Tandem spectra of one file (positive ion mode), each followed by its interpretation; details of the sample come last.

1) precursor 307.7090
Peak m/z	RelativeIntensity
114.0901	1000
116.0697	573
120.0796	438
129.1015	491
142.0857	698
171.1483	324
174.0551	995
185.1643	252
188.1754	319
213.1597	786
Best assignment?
Not annotated. tR 273 s.

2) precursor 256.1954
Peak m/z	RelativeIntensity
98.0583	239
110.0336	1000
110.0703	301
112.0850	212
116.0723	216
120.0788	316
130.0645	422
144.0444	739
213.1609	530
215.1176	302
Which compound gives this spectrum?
No annotation. tR 273 s.

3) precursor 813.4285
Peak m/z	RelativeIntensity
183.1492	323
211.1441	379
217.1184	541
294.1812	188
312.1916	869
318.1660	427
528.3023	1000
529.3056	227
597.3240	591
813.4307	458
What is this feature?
C36H61N8O13+; most likely C36H60N8O13 as [M+H]+. No structure assigned. (p = 0.81). tR 275 s.

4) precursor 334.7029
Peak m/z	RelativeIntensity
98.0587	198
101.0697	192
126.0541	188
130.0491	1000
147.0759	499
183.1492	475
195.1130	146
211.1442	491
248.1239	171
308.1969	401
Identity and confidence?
Small ions: 101.0697 C4H9N2O+. tR 276 s.

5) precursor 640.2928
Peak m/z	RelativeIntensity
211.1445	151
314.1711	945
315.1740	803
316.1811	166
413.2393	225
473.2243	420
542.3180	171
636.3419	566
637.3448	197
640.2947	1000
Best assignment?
Precursor loses H3PO4 to 542.3180. C25H47N5O12P+; most likely C25H46N5O12P as [M+H]+. No structure assigned. A better scan would help confirm this. (p = 0.82). tR 276 s.

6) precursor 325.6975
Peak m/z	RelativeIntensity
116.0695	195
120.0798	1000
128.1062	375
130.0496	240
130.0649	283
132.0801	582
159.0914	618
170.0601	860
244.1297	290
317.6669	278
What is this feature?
Small ions: 116.0695 C5H10NO2+. tR 277 s.

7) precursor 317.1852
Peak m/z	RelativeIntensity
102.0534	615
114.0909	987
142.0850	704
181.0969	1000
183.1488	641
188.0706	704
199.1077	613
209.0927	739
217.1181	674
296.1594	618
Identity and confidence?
Small ions: 102.0534 C4H8NO2+. Ranked ion formulas (unconfirmed): C18H25N2O3+ (score 0.15, explains 90%). tR 278 s.

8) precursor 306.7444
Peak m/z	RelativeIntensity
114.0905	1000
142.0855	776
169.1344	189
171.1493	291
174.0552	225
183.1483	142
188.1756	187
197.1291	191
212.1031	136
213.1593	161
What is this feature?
Unassigned. tR 278 s.

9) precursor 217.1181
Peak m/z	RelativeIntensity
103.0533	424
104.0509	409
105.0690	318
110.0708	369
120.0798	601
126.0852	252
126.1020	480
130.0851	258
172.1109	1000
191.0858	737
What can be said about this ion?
Unknown. tR 279 s.

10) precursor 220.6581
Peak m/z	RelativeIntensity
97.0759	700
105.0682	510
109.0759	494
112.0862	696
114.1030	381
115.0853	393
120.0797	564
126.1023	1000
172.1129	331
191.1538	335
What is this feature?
No annotation. tR 281 s.

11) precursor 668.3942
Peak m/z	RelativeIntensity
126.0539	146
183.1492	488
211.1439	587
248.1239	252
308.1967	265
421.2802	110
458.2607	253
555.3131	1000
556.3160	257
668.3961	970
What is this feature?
[M+H]+ of C31H53N7O9; a weak lead is CCC(C)C(N)C(=O)N1CCCC1C(=O)N1CCCC1C(=O)NC(CC(C)C)C(=O)NC(C(=O)NC(CCC(N)=O)C(=O)O)C(C)O or something close to it. Class: Polypeptides. (p = 0.52). tR 282 s.
Chance of each structure for C31H53N7O9 [M+H]+: 0.24 CCC(C)C(N)C(=O)N1CCCC1C(=O)N1CCCC1C(=O)NC(CC(C)C)C(=O)NC(C(=O)NC(CCC(N)=O)C(=O)O)C(C)O; 0.76 something else

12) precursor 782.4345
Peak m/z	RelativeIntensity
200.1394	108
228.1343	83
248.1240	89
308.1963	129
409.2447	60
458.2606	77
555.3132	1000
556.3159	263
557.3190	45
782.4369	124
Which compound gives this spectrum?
[M+H]+ of C35H59N9O11; a weak lead is CCC(C)C(NC(=O)C(N)CC(N)=O)C(=O)N1CCCC1C(=O)N1CCCC1C(=O)NC(CC(C)C)C(=O)NC(C(=O)NC(CCC(N)=O)C(=O)O)C(C)O or something close to it. Class: Polypeptides. (p = 0.52). tR 283 s.
Chance of each structure for C35H59N9O11 [M+H]+: 0.26 CCC(C)C(NC(=O)C(N)CC(N)=O)C(=O)N1CCCC1C(=O)N1CCCC1C(=O)NC(CC(C)C)C(=O)NC(C(=O)NC(CCC(N)=O)C(=O)O)C(C)O; 0.74 something else

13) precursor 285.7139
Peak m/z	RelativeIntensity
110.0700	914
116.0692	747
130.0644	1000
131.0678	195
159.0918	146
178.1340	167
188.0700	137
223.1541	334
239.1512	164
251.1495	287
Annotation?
Unassigned. tR 284 s.

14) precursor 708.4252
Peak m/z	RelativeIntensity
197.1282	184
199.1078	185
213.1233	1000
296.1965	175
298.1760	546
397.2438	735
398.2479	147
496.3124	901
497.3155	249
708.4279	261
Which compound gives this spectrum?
[M+H]+ of C34H57N7O9; probably CC(C)C(NC(=O)C(NC(=O)C1CCCN1C(=O)C(N)C(C)O)C(C)C)C(=O)NC(C(=O)N1CCCC1C(=O)N1CCCC1C(=O)O)C(C)C or a near isomer. Class: Polypeptides. (p = 0.78). tR 288 s.
Chance of each structure for C34H57N7O9 [M+H]+: 0.78 CC(C)C(NC(=O)C(NC(=O)C1CCCN1C(=O)C(N)C(C)O)C(C)C)C(=O)NC(C(=O)N1CCCC1C(=O)N1CCCC1C(=O)O)C(C)C; 0.22 something else

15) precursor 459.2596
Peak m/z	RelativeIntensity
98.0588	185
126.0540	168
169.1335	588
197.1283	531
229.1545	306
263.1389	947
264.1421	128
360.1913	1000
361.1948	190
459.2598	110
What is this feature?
C24H35N4O5+; most likely C24H34N4O5 as [M+H]+. No structure assigned. Class: Polypeptides. A better scan would help confirm this. (p = 0.89). tR 291 s.
Chance of each structure for C24H34N4O5 [M+H]+: 0.19 CC(C)C(N)C(=O)N1CCCC1C(=O)N1CCCC1C(=O)NC(Cc1ccccc1)C(=O)O (in silico); 0.81 something else

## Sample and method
Organism or sample type: Photorhabdus or Xenorhabdus
Mass spectrometer: impact
Preparation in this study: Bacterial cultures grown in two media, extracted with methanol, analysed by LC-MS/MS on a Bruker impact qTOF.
This injection: method: Bruker impact qTOF LC-MS/MS; material: bacterial culture extract; extract: methanol
Project: PhotoXeno Thai screen
